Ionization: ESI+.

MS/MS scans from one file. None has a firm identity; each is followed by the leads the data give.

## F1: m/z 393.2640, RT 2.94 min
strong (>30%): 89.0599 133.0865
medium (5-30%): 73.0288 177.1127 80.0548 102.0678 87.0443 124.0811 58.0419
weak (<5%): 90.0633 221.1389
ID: Small ions: 133.0865 C6H13O3+, 89.0599 C4H9O2+, 73.0288 C3H5O2+. Commonly read as 133.0865 (polyethylene glycol unit), 89.0599 (polyethylene glycol unit), though other structures fit. Candidate ion formulas, none certain: C23H37O5+ 0.71.

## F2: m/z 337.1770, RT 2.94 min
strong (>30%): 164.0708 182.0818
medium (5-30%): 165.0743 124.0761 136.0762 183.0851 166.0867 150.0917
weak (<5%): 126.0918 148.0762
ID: Ion formula probably C17H25N2O5+. Another ion of the same compound would help confirm this.

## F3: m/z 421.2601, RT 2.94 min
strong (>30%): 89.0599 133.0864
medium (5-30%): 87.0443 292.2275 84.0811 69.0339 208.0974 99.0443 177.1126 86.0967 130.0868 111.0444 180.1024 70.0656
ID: Small ions: 133.0864 C6H13O3+, 89.0599 C4H9O2+, 87.0443 C4H7O2+. Commonly read as 133.0864 (polyethylene glycol unit), 89.0599 (polyethylene glycol unit), though other structures fit.

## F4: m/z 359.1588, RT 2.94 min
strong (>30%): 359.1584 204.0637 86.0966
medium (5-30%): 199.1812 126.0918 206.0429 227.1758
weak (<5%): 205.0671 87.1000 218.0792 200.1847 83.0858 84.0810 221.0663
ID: Ion formula probably C17H24N2NaO5+.

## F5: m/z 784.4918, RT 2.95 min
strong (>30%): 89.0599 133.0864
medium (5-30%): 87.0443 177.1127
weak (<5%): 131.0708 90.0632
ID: Likely HO-PEG17-OH, OCCOCCOCCOCCOCCOCCOCCOCCOCCOCCOCCOCCOCCOCCOCCOCCOCCO (C34H70O18, [M+NH4]+). Class: Organooxygen compounds.
Ranked candidates for C34H70O18 [M+NH4]+: HO-PEG17-OH, OCCOCCOCCOCCOCCOCCOCCOCCOCCOCCOCCOCCOCCOCCOCCOCCOCCO 0.87; none of these 0.13

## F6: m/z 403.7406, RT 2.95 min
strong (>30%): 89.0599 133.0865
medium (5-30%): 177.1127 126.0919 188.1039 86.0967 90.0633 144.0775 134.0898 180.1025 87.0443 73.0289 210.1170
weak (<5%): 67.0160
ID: Small ions: 133.0865 C6H13O3+, 126.0919 C7H12NO+, 89.0599 C4H9O2+. Commonly read as 133.0865 (polyethylene glycol unit), 89.0599 (polyethylene glycol unit), though other structures fit.

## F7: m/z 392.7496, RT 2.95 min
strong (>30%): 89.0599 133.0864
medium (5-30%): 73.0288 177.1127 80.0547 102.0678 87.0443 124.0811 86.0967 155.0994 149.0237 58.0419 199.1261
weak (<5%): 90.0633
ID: Small ions: 133.0864 C6H13O3+, 89.0599 C4H9O2+, 73.0288 C3H5O2+. Commonly read as 133.0864 (polyethylene glycol unit), 89.0599 (polyethylene glycol unit), though other structures fit.

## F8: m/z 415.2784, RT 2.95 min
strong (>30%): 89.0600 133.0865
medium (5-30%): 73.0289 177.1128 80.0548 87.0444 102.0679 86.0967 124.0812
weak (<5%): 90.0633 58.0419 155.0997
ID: Small ions: 133.0865 C6H13O3+, 89.0600 C4H9O2+, 73.0289 C3H5O2+. Commonly read as 133.0865 (polyethylene glycol unit), 89.0600 (polyethylene glycol unit), though other structures fit.

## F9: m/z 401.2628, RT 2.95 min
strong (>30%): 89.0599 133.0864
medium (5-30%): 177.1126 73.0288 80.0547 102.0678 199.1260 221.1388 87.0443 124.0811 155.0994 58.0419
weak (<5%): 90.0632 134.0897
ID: Small ions: 133.0864 C6H13O3+, 89.0599 C4H9O2+, 73.0288 C3H5O2+. Commonly read as 133.0864 (polyethylene glycol unit), 89.0599 (polyethylene glycol unit), though other structures fit.

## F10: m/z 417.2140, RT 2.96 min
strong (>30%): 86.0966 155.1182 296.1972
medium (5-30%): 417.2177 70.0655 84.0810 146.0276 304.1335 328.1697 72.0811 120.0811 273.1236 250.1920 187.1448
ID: Small ions: 155.1182 C8H15N2O+, 86.0966 C5H12N+, 70.0655 C4H8N+. Commonly read as 86.0966 (leucine or isoleucine immonium), 70.0655 (proline immonium), though other structures fit. Candidate ion formulas, none certain: C21H29N4O5+ 0.42.

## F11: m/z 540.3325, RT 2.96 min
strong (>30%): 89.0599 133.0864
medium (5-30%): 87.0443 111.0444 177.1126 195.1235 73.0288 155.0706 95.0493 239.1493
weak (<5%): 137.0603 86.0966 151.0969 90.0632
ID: Small ions: 133.0864 C6H13O3+, 89.0599 C4H9O2+, 87.0443 C4H7O2+. Commonly read as 133.0864 (polyethylene glycol unit), 89.0599 (polyethylene glycol unit), though other structures fit.

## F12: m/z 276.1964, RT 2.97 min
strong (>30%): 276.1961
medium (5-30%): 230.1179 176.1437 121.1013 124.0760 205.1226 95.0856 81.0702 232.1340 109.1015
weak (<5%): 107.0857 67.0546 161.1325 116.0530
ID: Small ions: 124.0760 C7H10NO+, 121.1013 C9H13+, 95.0856 C7H11+.

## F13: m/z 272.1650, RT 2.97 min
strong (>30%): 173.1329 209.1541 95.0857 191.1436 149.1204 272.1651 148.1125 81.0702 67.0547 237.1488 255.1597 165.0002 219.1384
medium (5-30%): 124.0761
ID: Likely formula C17H21NO2 ([M+H]+, ion C17H22NO2+).
Ranked candidates for C17H21NO2 [M+H]+: Nisoxetine, CNCCC(Oc1ccccc1OC)c1ccccc1 0.28; 4-Hydroxyatomoxetine, CNCCC(Oc1ccc(O)cc1C)c1ccccc1 0.10; none of these 0.62

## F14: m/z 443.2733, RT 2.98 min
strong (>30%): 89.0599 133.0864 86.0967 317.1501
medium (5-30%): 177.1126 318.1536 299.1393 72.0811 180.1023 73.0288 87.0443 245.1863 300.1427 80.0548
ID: Small ions: 133.0864 C6H13O3+, 89.0599 C4H9O2+, 86.0967 C5H12N+. Commonly read as 133.0864 (polyethylene glycol unit), 89.0599 (polyethylene glycol unit), 86.0967 (leucine or isoleucine immonium), though other structures fit.

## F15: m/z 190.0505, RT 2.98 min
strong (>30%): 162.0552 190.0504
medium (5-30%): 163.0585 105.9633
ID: Mass differences fit CO to 162.0552. [M+H]+ of C10H7NO3; best candidate, uncertain: Kynurenic acid, O=C(O)c1cc(=O)c2ccccc2[nH]1. Class: Quinolines and derivatives.
Ranked candidates for C10H7NO3 [M+H]+: Kynurenic acid, O=C(O)c1cc(=O)c2ccccc2[nH]1 0.54; 8-hydroxy-2-quinolinecarboxylic acid, O=C(O)c1ccc2cccc(O)c2n1 0.05; none of these 0.41

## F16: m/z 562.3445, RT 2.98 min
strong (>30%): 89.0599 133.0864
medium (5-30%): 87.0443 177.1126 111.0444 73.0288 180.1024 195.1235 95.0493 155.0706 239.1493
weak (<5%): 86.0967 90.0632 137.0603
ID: Likely formula C24H48O13 ([M+NH4]+, ion C24H52NO13+).
Ranked candidates for C24H48O13 [M+NH4]+: COC(=O)CCOCCOCCOCCOCCOCCOCCOCCOCCOCCOCCO 0.40; O=C(O)CCCOCCOCCOCCOCCOCCOCCOCCOCCOCCOCCO (in silico) 0.04; none of these 0.56

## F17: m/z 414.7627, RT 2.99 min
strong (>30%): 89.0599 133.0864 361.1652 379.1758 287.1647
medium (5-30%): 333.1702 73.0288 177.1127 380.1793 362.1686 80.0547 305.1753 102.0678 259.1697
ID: Small ions: 133.0864 C6H13O3+, 89.0599 C4H9O2+, 73.0288 C3H5O2+. Commonly read as 133.0864 (polyethylene glycol unit), 89.0599 (polyethylene glycol unit), though other structures fit.

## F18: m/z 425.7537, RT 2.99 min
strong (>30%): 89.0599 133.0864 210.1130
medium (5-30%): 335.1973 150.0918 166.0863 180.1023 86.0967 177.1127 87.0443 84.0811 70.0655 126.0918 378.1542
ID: Small ions: 150.0918 C9H12NO+, 133.0864 C6H13O3+, 89.0599 C4H9O2+. Commonly read as 133.0864 (polyethylene glycol unit), 89.0599 (polyethylene glycol unit), though other structures fit.

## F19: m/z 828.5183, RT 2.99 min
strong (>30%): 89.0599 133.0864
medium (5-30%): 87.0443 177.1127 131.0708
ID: Likely OCCOCCOCCOCCOCCOCCOCCOCCOCCOCCOCCOCCOCCOCCOCCOCCOCCOCCO (C36H74O19, [M+NH4]+).
Ranked candidates for C36H74O19 [M+NH4]+: OCCOCCOCCOCCOCCOCCOCCOCCOCCOCCOCCOCCOCCOCCOCCOCCOCCOCCO 0.70; none of these 0.30

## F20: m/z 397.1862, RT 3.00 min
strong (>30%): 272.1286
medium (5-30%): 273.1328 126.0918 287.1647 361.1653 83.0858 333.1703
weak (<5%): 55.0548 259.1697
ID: Ion formula probably C20H29O8+. This spectrum alone may not be enough to confirm it. Some main peaks are unassigned, so the spectrum may be mixed.

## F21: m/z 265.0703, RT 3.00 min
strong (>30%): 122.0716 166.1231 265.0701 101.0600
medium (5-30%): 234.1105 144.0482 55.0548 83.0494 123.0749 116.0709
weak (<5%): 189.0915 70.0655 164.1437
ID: The ion is C12H10N4NaO2+. Another ion of the same compound would help confirm this.

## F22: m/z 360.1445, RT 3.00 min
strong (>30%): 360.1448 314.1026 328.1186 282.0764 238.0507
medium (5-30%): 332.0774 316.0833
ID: Mass differences fit CH4O to 328.1186, C2H6O to 314.1026. Ion formula probably C19H22NO6+.
Ranked candidates for C19H21NO6 [M+H]+: Oxodipine, CCOC(=O)C1=C(C)NC(C)=C(C(=O)OC)C1c1cccc2c1OCO2 0.21; none of these 0.79

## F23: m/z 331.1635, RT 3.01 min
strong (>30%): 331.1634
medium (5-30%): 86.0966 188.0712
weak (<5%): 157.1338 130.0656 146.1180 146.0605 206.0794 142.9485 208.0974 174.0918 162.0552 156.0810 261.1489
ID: Small ions: 157.1338 C8H17N2O+, 130.0656 C9H8N+, 86.0966 C5H12N+. Commonly read as 130.0656 (indole methylene), 86.0966 (leucine or isoleucine immonium), though other structures fit.

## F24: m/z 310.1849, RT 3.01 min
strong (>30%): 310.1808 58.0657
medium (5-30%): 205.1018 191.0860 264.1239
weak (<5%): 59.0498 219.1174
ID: Small ions: 59.0498 C3H7O+, 58.0657 C3H8N+.

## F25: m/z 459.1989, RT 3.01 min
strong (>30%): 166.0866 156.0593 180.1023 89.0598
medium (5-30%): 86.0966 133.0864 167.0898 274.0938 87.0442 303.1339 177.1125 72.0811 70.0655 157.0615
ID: Small ions: 133.0864 C6H13O3+, 89.0598 C4H9O2+, 86.0966 C5H12N+. Commonly read as 133.0864 (polyethylene glycol unit), 89.0598 (polyethylene glycol unit), 86.0966 (leucine or isoleucine immonium), though other structures fit.

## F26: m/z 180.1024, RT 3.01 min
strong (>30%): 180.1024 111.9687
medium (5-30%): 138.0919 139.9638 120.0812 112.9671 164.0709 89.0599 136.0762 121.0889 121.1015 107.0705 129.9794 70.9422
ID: Mass differences fit C2H2O to 138.0919, C2H4O2 to 120.0812. The ion is C10H14NO2+.

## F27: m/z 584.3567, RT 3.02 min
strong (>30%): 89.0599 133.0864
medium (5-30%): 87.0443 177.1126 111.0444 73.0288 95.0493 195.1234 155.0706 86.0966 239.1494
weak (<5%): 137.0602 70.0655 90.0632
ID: Small ions: 133.0864 C6H13O3+, 89.0599 C4H9O2+, 87.0443 C4H7O2+. Commonly read as 133.0864 (polyethylene glycol unit), 89.0599 (polyethylene glycol unit), though other structures fit. Candidate ion formulas, none certain: C27H55NO10P+ 0.38; C32H51NNaO7+ 0.09.

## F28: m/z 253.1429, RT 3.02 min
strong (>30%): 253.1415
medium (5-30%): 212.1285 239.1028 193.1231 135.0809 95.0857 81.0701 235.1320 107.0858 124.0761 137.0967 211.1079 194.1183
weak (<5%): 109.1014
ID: Mass differences fit H2O to 235.1320, C2H4O2 to 193.1231, C6H10O4 to 107.0858. Small ions: 135.0809 C9H11O+, 95.0857 C7H11+, 81.0701 C6H9+.

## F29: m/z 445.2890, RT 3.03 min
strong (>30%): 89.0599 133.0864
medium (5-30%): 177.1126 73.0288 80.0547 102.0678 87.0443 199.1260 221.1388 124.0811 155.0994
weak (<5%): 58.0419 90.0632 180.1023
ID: Small ions: 133.0864 C6H13O3+, 89.0599 C4H9O2+, 73.0288 C3H5O2+. Commonly read as 133.0864 (polyethylene glycol unit), 89.0599 (polyethylene glycol unit), though other structures fit.
